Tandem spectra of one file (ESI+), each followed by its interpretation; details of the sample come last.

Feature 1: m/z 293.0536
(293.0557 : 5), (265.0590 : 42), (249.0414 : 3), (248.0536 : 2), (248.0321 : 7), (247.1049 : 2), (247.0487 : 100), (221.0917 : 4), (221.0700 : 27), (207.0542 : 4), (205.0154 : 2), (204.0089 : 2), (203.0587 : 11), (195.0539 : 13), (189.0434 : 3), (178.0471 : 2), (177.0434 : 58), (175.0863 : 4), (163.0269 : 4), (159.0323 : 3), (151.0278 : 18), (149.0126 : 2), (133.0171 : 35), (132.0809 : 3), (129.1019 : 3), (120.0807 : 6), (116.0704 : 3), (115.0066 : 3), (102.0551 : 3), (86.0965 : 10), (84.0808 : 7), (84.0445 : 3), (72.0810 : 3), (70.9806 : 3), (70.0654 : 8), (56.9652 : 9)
Reads as calcium adduct ion (CaC9H17O8+). (p = 0.74). It comes off at 0.6 min.

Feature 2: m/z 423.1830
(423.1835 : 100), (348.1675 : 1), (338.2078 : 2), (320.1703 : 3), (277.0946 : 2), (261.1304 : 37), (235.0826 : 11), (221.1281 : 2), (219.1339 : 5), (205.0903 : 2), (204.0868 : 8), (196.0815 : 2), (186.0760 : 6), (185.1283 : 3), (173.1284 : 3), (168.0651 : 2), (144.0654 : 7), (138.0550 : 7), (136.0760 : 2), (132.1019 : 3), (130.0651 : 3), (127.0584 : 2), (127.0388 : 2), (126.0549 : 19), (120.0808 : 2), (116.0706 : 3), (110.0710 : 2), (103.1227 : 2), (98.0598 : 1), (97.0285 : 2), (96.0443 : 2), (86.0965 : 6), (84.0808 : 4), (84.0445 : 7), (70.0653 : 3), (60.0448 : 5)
Precursor loses C6H10O5 to 261.1304. Small ions: 144.0654 C6H10NO3+, 86.0965 C5H12N+, 84.0808 C5H10N+, 84.0445 C4H6NO+, 60.0448 C2H6NO+. Commonly read as 86.0965 (leucine or isoleucine immonium), 84.0445 (glutamate or glutamine fragment), though other structures fit. It comes off at 0.6 min.

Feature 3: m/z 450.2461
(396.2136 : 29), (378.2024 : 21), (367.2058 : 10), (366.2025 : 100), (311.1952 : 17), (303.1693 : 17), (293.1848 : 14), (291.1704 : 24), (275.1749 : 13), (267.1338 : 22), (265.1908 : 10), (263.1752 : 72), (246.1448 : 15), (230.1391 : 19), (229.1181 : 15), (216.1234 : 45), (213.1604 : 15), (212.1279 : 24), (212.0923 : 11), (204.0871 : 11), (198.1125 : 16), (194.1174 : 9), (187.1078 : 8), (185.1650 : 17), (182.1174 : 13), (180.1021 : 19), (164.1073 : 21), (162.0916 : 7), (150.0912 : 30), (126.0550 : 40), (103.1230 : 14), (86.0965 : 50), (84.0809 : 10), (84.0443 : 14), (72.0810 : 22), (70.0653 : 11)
Fragment formulas: 366.2025 C18H28N3O5+, 216.1234 C10H18NO4+, 126.0550 C6H8NO2+, 86.0965 C5H12N+. C19H36N3O9+; most likely C19H35N3O9 as [M+H]+. No structure assigned. Class: Carboxylic acids and derivatives. (p = 0.89). It comes off at 0.6 min.

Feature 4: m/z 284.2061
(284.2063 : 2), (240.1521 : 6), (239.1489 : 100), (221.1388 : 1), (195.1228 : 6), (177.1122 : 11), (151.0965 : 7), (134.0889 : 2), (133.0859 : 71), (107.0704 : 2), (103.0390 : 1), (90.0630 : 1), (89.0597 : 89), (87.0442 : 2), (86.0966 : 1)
Tentatively 3,6,9,12,15-Pentaoxaheptadecan-1-ol, CCOCCOCCOCCOCCOCCO (C12H26O6, [M+NH4]+). (p = 0.55). It comes off at 0.6 min.
Structure candidates for C12H26O6 [M+NH4]+, most likely first: 0.55 3,6,9,12,15-Pentaoxaheptadecan-1-ol, CCOCCOCCOCCOCCOCCO | 0.45 none of these

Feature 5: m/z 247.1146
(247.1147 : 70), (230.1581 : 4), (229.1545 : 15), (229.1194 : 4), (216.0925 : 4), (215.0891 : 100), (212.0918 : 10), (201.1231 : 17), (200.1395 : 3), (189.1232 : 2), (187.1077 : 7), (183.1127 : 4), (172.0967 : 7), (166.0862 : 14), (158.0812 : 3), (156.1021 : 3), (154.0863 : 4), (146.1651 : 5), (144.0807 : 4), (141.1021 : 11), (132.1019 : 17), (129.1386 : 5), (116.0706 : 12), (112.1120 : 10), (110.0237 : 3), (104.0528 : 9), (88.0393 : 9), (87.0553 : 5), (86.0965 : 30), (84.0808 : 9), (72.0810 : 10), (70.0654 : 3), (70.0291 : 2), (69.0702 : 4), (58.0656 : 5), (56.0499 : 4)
Precursor loses CH4O to 215.0891. Small ions: 116.0706 C5H10NO2+, 112.1120 C7H14N+, 88.0393 C3H6NO2+, 86.0965 C5H12N+, 84.0808 C5H10N+. Commonly read as 86.0965 (leucine or isoleucine immonium), though other structures fit. It comes off at 0.6 min.

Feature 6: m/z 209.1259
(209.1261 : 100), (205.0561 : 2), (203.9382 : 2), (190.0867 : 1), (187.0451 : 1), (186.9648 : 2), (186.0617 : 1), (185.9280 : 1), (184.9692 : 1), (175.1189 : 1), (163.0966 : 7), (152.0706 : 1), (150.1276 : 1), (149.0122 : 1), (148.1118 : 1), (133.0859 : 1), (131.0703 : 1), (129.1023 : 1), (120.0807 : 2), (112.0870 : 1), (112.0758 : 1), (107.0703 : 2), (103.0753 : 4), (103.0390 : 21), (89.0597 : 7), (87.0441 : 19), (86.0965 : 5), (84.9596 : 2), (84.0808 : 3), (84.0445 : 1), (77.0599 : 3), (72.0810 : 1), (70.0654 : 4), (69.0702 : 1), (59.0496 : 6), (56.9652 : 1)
Fragments: 103.0753 C5H11O2+, 87.0441 C4H7O2+, 86.0965 C5H12N+, 59.0496 C3H7O+. Tentative composition C9H18N2NaO2+. (p = 0.59). It comes off at 0.6 min.

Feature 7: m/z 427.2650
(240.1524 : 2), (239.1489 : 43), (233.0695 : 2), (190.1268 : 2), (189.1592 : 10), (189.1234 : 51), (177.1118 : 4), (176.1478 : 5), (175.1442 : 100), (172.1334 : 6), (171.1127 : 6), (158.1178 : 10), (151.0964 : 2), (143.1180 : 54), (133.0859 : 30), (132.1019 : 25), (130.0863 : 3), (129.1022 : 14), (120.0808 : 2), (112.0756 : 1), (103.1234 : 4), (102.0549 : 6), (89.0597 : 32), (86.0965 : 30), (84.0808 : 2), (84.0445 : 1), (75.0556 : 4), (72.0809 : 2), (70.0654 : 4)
Small ions: 158.1178 C8H16NO2+, 102.0549 C4H8NO2+, 89.0597 C4H9O2+, 86.0965 C5H12N+. Commonly read as 89.0597 (polyethylene glycol unit), 86.0965 (leucine or isoleucine immonium), though other structures fit. It comes off at 0.6 min.

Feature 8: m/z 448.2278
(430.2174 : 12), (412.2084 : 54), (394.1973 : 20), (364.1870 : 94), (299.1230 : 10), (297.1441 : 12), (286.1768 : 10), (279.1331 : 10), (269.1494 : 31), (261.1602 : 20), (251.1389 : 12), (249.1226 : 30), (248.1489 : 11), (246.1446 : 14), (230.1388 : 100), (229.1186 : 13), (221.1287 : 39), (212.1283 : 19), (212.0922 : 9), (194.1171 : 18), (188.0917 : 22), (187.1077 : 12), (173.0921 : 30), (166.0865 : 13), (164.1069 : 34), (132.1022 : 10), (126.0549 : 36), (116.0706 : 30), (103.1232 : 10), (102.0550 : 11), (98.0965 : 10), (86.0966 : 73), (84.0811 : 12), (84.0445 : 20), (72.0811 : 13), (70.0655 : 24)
C19H34N3O9+; most likely C19H33N3O9 as [M+H]+. No structure assigned. A better scan would help confirm this. (p = 0.77). It comes off at 0.6 min.
Structure candidates for C19H33N3O9 [M+H]+, most likely first: 0.13 CC(NC(=O)C(NCC(=O)C(O)C(O)C(O)CO)C(C)C)C(=O)N1CCCC1C(=O)O (in silico) | 0.87 none of these

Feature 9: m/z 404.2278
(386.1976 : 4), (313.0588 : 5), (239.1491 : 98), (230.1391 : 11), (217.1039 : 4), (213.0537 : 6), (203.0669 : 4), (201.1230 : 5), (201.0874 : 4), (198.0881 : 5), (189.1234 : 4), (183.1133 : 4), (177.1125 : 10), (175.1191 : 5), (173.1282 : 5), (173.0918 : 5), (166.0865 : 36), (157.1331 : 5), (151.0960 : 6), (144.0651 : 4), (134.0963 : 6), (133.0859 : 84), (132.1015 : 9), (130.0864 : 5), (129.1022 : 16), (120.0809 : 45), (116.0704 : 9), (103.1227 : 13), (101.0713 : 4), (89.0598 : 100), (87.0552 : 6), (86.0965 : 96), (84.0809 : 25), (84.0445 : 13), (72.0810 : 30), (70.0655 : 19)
Small ions: 120.0809 C8H10N+, 89.0598 C4H9O2+, 86.0965 C5H12N+, 84.0809 C5H10N+, 72.0810 C4H10N+. Commonly read as 120.0809 (phenylalanine immonium), 89.0598 (polyethylene glycol unit), 86.0965 (leucine or isoleucine immonium), though other structures fit. It comes off at 0.6 min.

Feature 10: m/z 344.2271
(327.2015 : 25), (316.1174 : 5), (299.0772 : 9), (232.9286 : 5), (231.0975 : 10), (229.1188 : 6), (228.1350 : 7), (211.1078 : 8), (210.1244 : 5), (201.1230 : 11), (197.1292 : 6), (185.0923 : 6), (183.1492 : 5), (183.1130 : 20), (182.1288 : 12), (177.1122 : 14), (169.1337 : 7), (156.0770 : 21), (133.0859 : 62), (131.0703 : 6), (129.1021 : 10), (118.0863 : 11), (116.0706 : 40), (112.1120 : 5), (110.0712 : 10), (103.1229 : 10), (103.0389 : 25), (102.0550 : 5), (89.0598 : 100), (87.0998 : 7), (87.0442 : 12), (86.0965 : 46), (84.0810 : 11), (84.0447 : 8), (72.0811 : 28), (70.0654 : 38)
Peaks explained: 103.0389 C4H7O3+, 89.0598 C4H9O2+. Tentative composition C14H34NO8+. (p = 0.82). It comes off at 0.6 min.

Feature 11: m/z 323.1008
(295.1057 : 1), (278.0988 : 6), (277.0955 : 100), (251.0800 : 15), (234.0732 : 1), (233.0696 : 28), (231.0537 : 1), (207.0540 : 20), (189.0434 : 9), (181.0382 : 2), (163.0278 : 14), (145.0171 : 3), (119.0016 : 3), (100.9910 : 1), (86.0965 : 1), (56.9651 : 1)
Likely metal adduct ion. (p = 0.51). It comes off at 0.6 min.

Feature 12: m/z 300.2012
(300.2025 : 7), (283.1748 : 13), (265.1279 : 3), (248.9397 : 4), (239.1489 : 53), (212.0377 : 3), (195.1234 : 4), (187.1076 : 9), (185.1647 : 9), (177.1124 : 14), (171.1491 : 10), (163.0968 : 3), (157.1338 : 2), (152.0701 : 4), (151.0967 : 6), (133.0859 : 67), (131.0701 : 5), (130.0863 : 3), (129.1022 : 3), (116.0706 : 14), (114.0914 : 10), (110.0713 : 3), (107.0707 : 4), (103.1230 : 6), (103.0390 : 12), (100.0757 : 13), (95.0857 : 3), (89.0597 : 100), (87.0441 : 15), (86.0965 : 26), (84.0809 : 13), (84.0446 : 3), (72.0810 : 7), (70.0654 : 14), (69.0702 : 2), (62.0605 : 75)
Peaks explained: 239.1489 C10H23O6+, 89.0597 C4H9O2+, 87.0441 C4H7O2+. Tentative composition C12H30NO7+. (p = 0.88). It comes off at 0.6 min.

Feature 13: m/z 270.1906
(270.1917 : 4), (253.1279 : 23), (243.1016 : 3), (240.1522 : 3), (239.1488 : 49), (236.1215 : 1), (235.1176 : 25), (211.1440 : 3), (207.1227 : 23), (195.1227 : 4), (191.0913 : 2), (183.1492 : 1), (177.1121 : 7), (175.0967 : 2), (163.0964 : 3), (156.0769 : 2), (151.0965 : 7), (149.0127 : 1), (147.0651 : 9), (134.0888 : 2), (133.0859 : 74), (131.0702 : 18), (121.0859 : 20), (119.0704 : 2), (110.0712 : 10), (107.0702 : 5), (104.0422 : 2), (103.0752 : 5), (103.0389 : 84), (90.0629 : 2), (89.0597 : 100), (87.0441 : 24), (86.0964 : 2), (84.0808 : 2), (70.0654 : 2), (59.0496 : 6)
Tentative composition C12H24N5O2+. A better scan would help confirm this. It comes off at 0.6 min.

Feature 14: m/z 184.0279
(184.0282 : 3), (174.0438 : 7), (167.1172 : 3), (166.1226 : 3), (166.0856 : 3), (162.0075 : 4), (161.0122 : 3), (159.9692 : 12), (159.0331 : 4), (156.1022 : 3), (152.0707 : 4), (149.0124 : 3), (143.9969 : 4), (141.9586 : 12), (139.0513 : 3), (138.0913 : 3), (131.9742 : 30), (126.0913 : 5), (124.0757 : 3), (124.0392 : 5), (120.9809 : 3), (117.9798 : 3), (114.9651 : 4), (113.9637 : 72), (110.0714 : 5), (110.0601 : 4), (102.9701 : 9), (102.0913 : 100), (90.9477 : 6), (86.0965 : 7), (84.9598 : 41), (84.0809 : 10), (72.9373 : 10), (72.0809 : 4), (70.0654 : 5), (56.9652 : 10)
Likely inorganic or metal-containing ion. A better scan would help confirm this. (p = 0.78). It comes off at 0.6 min.

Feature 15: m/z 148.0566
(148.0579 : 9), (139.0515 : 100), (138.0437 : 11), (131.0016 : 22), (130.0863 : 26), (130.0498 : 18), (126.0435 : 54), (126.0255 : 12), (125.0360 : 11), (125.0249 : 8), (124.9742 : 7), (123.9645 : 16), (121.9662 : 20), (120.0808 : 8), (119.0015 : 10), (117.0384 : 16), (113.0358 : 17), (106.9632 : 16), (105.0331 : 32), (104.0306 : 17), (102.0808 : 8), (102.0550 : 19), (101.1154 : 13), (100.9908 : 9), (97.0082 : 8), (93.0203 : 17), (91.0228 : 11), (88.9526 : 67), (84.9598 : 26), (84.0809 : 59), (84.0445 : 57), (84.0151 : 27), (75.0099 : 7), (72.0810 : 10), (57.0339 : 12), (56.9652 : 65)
Not annotated. It comes off at 0.6 min.

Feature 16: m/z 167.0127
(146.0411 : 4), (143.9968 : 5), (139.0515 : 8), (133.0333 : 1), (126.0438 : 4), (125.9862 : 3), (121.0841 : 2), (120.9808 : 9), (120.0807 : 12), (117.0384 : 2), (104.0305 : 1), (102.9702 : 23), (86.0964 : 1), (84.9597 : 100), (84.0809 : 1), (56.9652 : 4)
Likely inorganic or metal-containing ion. (p = 0.80). It comes off at 0.7 min.

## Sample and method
Organism or sample type: Homo sapiens
Mass spectrometer: Q Exactive
Study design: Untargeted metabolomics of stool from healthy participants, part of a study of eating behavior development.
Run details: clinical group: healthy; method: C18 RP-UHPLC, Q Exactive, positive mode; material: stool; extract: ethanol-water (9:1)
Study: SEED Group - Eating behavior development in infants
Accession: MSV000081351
